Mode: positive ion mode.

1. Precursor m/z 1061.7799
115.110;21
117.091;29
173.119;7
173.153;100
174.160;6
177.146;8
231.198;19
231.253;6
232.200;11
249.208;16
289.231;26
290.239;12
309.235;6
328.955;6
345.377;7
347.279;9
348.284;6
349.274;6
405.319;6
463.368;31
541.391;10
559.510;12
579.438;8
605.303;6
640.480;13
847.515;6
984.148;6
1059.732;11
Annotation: Fragments with one fitting formula: 174.160 C8H20N3O+. Retention time: 8.6 min.

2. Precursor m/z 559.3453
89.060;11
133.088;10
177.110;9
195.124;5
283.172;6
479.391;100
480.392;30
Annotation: Neutral losses: SO3 to 479.391. Fragments with one fitting formula: 89.060 C4H9O2+. Retention time: 7.2 min.

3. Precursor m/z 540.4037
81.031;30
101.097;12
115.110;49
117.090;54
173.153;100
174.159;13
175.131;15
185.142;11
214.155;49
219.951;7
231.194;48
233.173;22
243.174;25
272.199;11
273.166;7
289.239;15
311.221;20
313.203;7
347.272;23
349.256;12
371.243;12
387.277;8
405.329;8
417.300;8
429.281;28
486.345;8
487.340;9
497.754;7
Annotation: Fragments with one fitting formula: 174.159 C8H20N3O+. Retention time: 8.5 min.

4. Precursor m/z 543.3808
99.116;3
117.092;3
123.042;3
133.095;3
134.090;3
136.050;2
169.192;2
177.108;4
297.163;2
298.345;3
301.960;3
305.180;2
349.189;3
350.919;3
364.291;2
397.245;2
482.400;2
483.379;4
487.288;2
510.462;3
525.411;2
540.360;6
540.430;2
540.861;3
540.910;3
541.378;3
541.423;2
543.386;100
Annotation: Fragments with one fitting formula: 133.095 C5H13N2O2+, 99.116 C7H15+. Retention time: 7.7 min.

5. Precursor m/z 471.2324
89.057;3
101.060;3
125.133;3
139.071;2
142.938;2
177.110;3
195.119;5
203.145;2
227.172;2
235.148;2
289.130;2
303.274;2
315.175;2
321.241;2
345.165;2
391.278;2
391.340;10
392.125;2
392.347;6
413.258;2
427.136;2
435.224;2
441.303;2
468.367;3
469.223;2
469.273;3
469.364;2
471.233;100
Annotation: Neutral losses: SO3 to 391.278. Fragments with one fitting formula: 125.133 C9H17+. Retention time: 7.0 min.

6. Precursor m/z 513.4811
81.032;11 C5H5O+
113.132;8 C8H17+
118.107;10
125.136;13
133.085;12
187.956;12
211.244;9 C15H31+
219.209;10 C16H27+
221.231;12
228.117;17
232.130;8
235.156;7
239.237;100 C16H31O+
241.842;8
257.246;48 C16H33O2+
258.981;9
298.269;9
307.198;11
431.055;7
432.264;7
472.286;9
479.308;8
493.442;9
495.005;10
497.319;9
511.107;11
511.350;16
511.455;7
Annotation: Tentative composition C32H65O4+. A better scan would help confirm this. (p = 0.84). Retention time: 7.7 min.

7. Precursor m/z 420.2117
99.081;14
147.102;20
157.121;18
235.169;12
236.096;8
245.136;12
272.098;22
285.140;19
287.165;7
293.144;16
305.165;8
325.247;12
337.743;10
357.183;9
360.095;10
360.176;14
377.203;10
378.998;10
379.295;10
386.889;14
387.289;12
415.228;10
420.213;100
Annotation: Composition C24H31NNaO4+; not identified further. Another ion of the same compound would help confirm this. Retention time: 7.2 min.

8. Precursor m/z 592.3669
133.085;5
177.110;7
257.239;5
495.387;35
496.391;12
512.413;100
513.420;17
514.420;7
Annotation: Tentative composition C26H58NO11S+. Retention time: 6.3 min.

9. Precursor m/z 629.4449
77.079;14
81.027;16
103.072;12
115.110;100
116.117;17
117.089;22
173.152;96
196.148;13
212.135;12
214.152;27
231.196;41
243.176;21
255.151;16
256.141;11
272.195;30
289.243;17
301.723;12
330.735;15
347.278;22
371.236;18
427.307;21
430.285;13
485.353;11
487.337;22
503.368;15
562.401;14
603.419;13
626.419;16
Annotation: Fragments with one fitting formula: 116.117 C5H14N3+. Retention time: 9.0 min.

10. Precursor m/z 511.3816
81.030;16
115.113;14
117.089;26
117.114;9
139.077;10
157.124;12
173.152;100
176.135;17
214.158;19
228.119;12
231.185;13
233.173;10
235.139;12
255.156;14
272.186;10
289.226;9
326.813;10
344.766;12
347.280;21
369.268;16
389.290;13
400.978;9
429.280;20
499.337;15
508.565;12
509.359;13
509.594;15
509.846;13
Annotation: Fragments with one fitting formula: 157.124 C9H17O2+, 117.114 C4H13N4+. Retention time: 8.4 min.

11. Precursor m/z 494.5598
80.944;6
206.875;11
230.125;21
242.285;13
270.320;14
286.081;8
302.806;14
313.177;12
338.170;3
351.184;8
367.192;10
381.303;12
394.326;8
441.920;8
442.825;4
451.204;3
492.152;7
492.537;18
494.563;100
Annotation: Tentative composition C34H72N+. A better scan would help confirm this. Retention time: 8.3 min.

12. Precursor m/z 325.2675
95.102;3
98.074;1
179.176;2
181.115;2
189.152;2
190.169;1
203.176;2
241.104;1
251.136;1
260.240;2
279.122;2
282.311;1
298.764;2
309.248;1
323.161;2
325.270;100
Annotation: Composition C18H38NaO3+; not identified further. Another ion of the same compound would help confirm this. Retention time: 7.4 min.

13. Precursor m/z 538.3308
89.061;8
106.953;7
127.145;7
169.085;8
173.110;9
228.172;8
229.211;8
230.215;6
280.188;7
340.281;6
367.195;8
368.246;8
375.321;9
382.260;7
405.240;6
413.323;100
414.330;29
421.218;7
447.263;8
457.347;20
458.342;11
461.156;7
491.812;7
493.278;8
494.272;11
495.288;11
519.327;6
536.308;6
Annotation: Fragments with one fitting formula: 89.061 C4H9O2+. Tentative formulas, best first: C26H53NO6PS+, score 0.13. Retention time: 7.0 min.

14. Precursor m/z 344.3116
88.075;6 C4H10NO+
106.086;60 C4H12NO2+
107.087;4
283.261;16 C18H35O2+ (C2H7NO lost)
326.303;6 C20H40NO2+ (H2O lost)
344.314;100 precursor
Annotation: Likely N,N-bis(2-hydroxyethyl)hexadecanamide, CCCCCCCCCCCCCCCC(=O)N(CCO)CCO or a close isomer (C20H41NO3, [M+H]+). Likely class: Fatty Acyls. (p = 0.78). Retention time: 6.6 min.
Chance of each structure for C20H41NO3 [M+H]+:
  78% N,N-bis(2-hydroxyethyl)hexadecanamide, CCCCCCCCCCCCCCCC(=O)N(CCO)CCO
  22% other

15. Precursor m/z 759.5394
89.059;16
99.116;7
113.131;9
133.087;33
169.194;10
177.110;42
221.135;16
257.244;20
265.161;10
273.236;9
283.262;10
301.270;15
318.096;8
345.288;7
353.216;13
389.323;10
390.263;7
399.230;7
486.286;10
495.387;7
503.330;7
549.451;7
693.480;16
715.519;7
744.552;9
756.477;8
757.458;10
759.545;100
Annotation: Fragments with one fitting formula: 169.194 C12H25+, 113.131 C8H17+, 99.116 C7H15+, 89.059 C4H9O2+. Commonly read as 89.059 (polyethylene glycol unit), though other structures fit. Retention time: 6.6 min.

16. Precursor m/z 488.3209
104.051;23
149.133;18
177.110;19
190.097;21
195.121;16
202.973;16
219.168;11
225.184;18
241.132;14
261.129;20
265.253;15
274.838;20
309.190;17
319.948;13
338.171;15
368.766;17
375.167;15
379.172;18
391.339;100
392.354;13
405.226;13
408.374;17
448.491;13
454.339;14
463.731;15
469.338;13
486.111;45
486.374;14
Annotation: Tentative composition C22H50NO8S+. Another ion of the same compound would help confirm this. Retention time: 7.1 min.

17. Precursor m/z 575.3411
117.089;5 C6H13O2+
133.085;12 C6H13O3+
327.196;6
495.388;100 C26H55O8+ (SO3 lost)
496.391;27
497.386;5
573.337;9
Annotation: Tentative composition C26H55O11S+. Another ion of the same compound would help confirm this. (p = 0.74). Retention time: 6.3 min.

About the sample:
Species: Homo sapiens
Mass spectrometer: maXis
Preparation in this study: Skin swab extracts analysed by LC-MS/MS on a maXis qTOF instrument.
Material: skin swab extract
Title: skin swabs
Tags: skin swabs, lesions
